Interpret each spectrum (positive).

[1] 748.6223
184.0728 24 [C5H15NO4P+] / 607.5682 25 [C39H75O4+] / 748.6236 100 [C42H87NO7P+ (precursor)]
ID: Ion C42H87NO7P+, likely [M+H]+ of C42H86NO7P; structure open. Likely class: Glycerophospholipids. This scan alone may not settle the call. Confidence 0.76. It comes off at 7.9 min.

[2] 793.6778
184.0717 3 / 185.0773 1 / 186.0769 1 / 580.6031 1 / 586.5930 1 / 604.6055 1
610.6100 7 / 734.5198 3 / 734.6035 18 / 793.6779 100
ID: A weak lead: HexCer 42:2;O2, C48H91NO8, [M+H-H2O]+. What was isolated is the M+1 isotope of that ion. Confidence 0.57. It comes off at 8.0 min.

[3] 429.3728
163.1100 6 / 165.0894 24 [C10H13O2+] / 175.1088 2 / 179.1040 1 / 191.1058 3 [C12H15O2+] / 205.1195 2
233.1522 2 [C15H21O2+] / 321.2113 3 / 341.0143 5 / 429.3739 100 [C29H49O2+ (precursor)]
ID: Tentative composition C29H49O2+. Confidence 0.56. It comes off at 8.0 min.

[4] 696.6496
309.2732 1 / 311.2944 25 [C20H39O2+] / 369.3524 4 [C27H45+] / 370.3615 2 / 581.5432 7 / 661.5609 1
696.6511 100 [C43H86NO5+ (precursor)]
ID: Tentative composition C43H86NO5+. Confidence 0.68. It comes off at 8.1 min.
Candidates, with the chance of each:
2-hydroxyethyl-methyl-bis(2-octadecanoyloxyethyl)azanium, CCCCCCCCCCCCCCCCCC(=O)OCC[N+](C)(CCO)CCOC(=O)CCCCCCCCCCCCCCCCC as [M]+: 0.41
CCCCCCCCCCCCCCCCCC(=O)OCCN(CCCO)CCOC(=O)CCCCCCCCCCCCCCCCC as [M+H]+: 0.04
other: 0.55

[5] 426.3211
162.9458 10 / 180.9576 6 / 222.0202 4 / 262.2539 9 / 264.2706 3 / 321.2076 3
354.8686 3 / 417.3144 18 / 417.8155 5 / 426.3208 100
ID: No confident match or formula. It comes off at 8.1 min.

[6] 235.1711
57.0725 12 / 123.0398 2 / 179.1064 20 [C11H15O2+ (piece *c1cc(C=O)cc(C(C)(C)C)c1O)] / 218.1103 4 / 235.1683 100 [C15H23O2+ (precursor)]
ID: Likely 3,5-Ditert-butyl-4-hydroxybenzaldehyde, CC(C)(C)c1cc(C=O)cc(C(C)(C)C)c1O (C15H22O2, [M+H]+). This scan alone may not settle the call. Confidence 0.77. It comes off at 8.1 min.
Candidates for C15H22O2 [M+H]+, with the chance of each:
3,5-Ditert-butyl-4-hydroxybenzaldehyde, CC(C)(C)c1cc(C=O)cc(C(C)(C)C)c1O: 0.77
3,5-Di-tert-butylsalicylaldehyde, CC(C)(C)c1cc(C=O)c(O)c(C(C)(C)C)c1: 0.05
other: 0.18

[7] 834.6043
184.0720 33 [C5H15NO4P+] / 185.0756 3 / 651.5288 2 / 651.5905 1 / 775.5266 3 [C45H76O8P+ (loss of C3H9N)] / 775.5753 4
775.6369 1 / 805.1363 1 / 832.0042 1 / 834.6009 100 [C48H85NO8P+ (precursor)]
ID: Ion C48H85NO8P+, likely [M+H]+ of C48H84NO8P; structure open. Likely class: Glycerophospholipids. Confidence 0.81. It comes off at 8.2 min.

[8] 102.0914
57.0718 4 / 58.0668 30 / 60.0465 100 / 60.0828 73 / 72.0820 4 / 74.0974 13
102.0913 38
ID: Tentative composition C5H12NO+. It comes off at 8.3 min.

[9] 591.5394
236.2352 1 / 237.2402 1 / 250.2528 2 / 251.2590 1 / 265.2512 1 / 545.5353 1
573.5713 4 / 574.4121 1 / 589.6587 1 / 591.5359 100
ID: Tentative composition C38H71O4+. This scan alone may not settle the call. It comes off at 8.3 min.

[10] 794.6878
184.0719 3 / 264.2680 13 [C18H34N+] / 282.2808 1 [C18H36NO+] / 611.5404 2 / 614.6238 7 [C42H80NO+] / 616.6375 2 [C42H82NO+]
632.6388 4 [C42H82NO2+] / 727.5687 2 / 735.5324 13 / 794.6905 100 [C48H92NO7+ (precursor)]
ID: The ion is C48H92NO7+. Likely class: Sphingolipids. Confidence 0.97. It comes off at 8.4 min.

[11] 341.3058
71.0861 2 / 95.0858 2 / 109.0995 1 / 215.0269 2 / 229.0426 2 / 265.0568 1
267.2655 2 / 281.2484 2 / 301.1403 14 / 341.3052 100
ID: Tentative composition C21H41O3+. It comes off at 8.4 min.

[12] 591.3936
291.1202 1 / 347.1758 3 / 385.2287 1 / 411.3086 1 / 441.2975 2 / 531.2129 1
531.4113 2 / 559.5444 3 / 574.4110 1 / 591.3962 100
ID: Tentative composition C38H56O3P+. This scan alone may not settle the call. It comes off at 8.4 min.

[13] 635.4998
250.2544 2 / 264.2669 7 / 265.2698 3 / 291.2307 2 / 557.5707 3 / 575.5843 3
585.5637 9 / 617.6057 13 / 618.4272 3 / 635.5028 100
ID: Tentative composition C37H72KO5+. Another ion of the same compound would help confirm this. It comes off at 8.5 min.

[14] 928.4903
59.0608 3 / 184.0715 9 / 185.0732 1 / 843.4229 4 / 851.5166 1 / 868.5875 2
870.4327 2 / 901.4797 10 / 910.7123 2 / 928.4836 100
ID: Precursor loses HCN to 901.4797. Low-mass fragments fit 59.0608 C2H7N2+. It comes off at 9.0 min.

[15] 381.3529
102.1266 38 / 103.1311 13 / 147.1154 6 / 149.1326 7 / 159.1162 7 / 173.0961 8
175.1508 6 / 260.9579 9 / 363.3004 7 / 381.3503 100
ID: Tentative composition C28H45+. This scan alone may not settle the call. It comes off at 9.1 min.

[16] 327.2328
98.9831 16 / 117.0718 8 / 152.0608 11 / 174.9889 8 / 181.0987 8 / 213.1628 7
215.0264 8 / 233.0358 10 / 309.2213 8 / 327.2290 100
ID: Tentative composition C22H31O2+. It comes off at 9.1 min.

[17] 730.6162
135.1157 3 / 184.0722 7 / 189.1651 4 / 325.2146 12 [C22H29O2+] / 327.2301 6 [C22H31O2+] / 343.2261 34 [C22H31O3+]
369.3510 82 [C27H45+] / 695.5842 12 / 711.5688 100 / 730.6083 21 [C49H80NO3+ (precursor)]
ID: Tentative composition C49H80NO3+. Confidence 0.53. It comes off at 9.2 min.

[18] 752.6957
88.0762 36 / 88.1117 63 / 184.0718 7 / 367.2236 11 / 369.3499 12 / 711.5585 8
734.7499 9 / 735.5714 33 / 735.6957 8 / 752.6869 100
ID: Low-mass fragments fit 88.1117 C5H14N+, 88.0762 C4H10NO+. It comes off at 9.2 min.

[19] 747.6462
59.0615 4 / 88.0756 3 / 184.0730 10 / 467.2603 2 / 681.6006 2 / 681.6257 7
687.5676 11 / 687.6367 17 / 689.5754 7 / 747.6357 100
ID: Low-mass fragments fit 88.0756 C4H10NO+, 59.0615 C2H7N2+. It comes off at 9.2 min.

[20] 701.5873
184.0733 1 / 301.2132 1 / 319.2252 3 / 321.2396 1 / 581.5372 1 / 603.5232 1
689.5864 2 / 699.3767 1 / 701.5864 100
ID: Formula candidates: C41H82O6P+ (score 0.64, explains 90%). Top candidate: [M+H]+ of C41H81O6P. If C41H82O6P+: assigned ions: 321.2396 C20H33O3+, 319.2252 C20H31O3+, 301.2132 C20H29O2+. It comes off at 9.5 min.

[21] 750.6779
88.1120 24 / 494.4937 3 [C32H64NO2+] / 508.5111 8 [C33H66NO2+] / 521.4565 5 / 522.5258 9 [C34H68NO2+] / 540.5398 2
732.7279 8 / 733.5995 2 / 733.7112 3 / 750.6760 100 [C50H88NO3+ (precursor)]
ID: Tentative composition C50H88NO3+. Confidence 0.59. It comes off at 9.5 min.

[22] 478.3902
88.0755 11 [C4H10NO+] / 88.1121 100 [C5H14N+] / 478.3897 42 [C29H52NO4+ (precursor)]
ID: Tentative composition C29H52NO4+. Likely class: Steroids and steroid derivatives. Confidence 0.63. It comes off at 9.5 min.

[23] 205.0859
63.9293 3 / 78.9523 3 / 121.0288 10 [C7H5O2+ (loss of C5H8O)] / 122.9401 6 / 127.9532 8 / 149.0226 100 [C8H5O3+ (loss of C4H8)]
150.9463 4 / 163.9663 11 / 170.9677 5 / 187.9913 3
ID: [M+H-H2O]+ of C12H14O4; probably Monobutyl phthalate, CCCCOC(=O)c1ccccc1C(=O)O or a near isomer. Likely class: Benzene and substituted derivatives. Confidence 0.82. It comes off at 9.5 min.
Candidates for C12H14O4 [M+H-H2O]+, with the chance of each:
Monobutyl phthalate, CCCCOC(=O)c1ccccc1C(=O)O: 0.39
other: 0.61

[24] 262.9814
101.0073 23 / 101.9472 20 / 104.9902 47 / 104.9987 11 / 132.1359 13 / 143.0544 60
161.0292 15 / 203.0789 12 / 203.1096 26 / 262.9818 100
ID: Unassigned. It comes off at 9.6 min.

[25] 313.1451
57.0707 7 [C4H9+] / 91.0543 78 [C7H7+] / 121.0269 3 / 149.0216 100 [C8H5O3+] / 205.0838 18 [C12H13O3+] / 210.9246 10
239.0666 4 / 257.2460 5 / 269.0344 3 / 313.1418 14 [C19H21O4+ (precursor)]
ID: [M+H]+ of C19H20O4; probably Benzyl butyl phthalate, CCCCOC(=O)c1ccccc1C(=O)OCc1ccccc1 or a near isomer. Likely class: Benzene and substituted derivatives. Confidence 0.80. It comes off at 9.6 min.
Candidates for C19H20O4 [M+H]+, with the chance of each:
Benzyl butyl phthalate, CCCCOC(=O)c1ccccc1C(=O)OCc1ccccc1: 0.44
other: 0.56

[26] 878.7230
533.4552 5 [C34H61O4+] / 559.4733 3 [C36H63O4+] / 611.5009 2 [C40H67O4+] / 621.4879 11 [C41H65O4+] / 649.5201 11 [C43H69O4+] / 819.6302 2
843.7463 4 / 860.7968 3 / 861.7031 3 [C56H93O6+ (loss of NH3)] / 878.7235 100 [C56H96NO6+ (precursor)]
ID: Tentative composition C56H96NO6+. It comes off at 9.7 min.

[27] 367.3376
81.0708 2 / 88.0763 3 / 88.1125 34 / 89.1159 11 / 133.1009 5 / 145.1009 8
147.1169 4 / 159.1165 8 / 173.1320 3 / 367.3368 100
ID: Low-mass fragments fit 147.1169 C11H15+, 133.1009 C10H13+, 88.1125 C5H14N+, 88.0763 C4H10NO+, 81.0708 C6H9+. It comes off at 9.8 min.

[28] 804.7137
413.2669 4 [C26H37O4+] / 414.2686 4 / 507.4416 4 [C32H59O4+] / 522.5260 31 [C34H68NO2+] / 533.4586 5 [C34H61O4+] / 547.4741 17 [C35H63O4+]
561.4898 8 [C36H65O4+] / 575.5064 46 [C37H67O4+] / 786.7766 19 / 804.7120 100 [C50H94NO6+ (precursor)]
ID: Tentative composition C50H94NO6+. Confidence 0.87. It comes off at 9.9 min.

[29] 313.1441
57.0715 5 / 91.0545 75 [C7H7+] / 121.0256 5 / 149.0223 100 [C8H5O3+] / 205.0850 22 [C12H13O3+] / 210.9267 7
226.9900 3 / 252.9169 3 / 253.2204 4 / 313.1445 16 [C19H21O4+ (precursor)]
ID: [M+H]+ of C19H20O4; probably Benzyl butyl phthalate, CCCCOC(=O)c1ccccc1C(=O)OCc1ccccc1 or a near isomer. Likely class: Benzene and substituted derivatives. Confidence 0.80. It comes off at 9.9 min.
Candidates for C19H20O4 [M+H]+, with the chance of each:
Benzyl butyl phthalate, CCCCOC(=O)c1ccccc1C(=O)OCc1ccccc1: 0.44
other: 0.56

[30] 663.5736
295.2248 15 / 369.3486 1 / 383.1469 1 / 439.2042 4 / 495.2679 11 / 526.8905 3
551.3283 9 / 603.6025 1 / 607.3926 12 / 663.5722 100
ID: Ion C45H75O3+, likely [M+H]+ of C45H74O3; structure open. It comes off at 10.0 min.

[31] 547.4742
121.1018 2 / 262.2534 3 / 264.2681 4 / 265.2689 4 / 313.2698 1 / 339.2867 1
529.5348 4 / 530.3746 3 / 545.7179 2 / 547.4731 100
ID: Tentative composition C35H63O4+. This scan alone may not settle the call. It comes off at 10.0 min.

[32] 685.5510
121.1076 1 / 123.1186 1 / 184.0713 1 / 317.2076 12 [C18H30NaO3+] / 370.3550 2 / 413.3053 1
430.0892 1 / 667.6873 3 / 685.5561 100 [C45H74NaO3+ (precursor)]
ID: Ion C45H74NaO3+, likely [M+Na]+ of C45H74O3; structure open. Likely class: Steroids and steroid derivatives. Another ion of the same compound would help confirm this. Confidence 0.86. It comes off at 10.0 min.

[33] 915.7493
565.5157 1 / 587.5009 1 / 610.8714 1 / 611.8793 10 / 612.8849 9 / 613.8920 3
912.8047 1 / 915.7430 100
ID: The ion is C58H100NaO6+. Another ion of the same compound would help confirm this. It comes off at 10.3 min.

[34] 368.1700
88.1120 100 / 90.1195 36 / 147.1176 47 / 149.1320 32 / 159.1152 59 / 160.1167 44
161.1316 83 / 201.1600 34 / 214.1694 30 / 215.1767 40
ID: Low-mass fragments fit 147.1176 C11H15+, 88.1120 C5H14N+. It comes off at 10.3 min.

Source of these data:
Sample origin: Ovis aries
Dose: high
Material: plasma
Treatment: gestational BPA
Study: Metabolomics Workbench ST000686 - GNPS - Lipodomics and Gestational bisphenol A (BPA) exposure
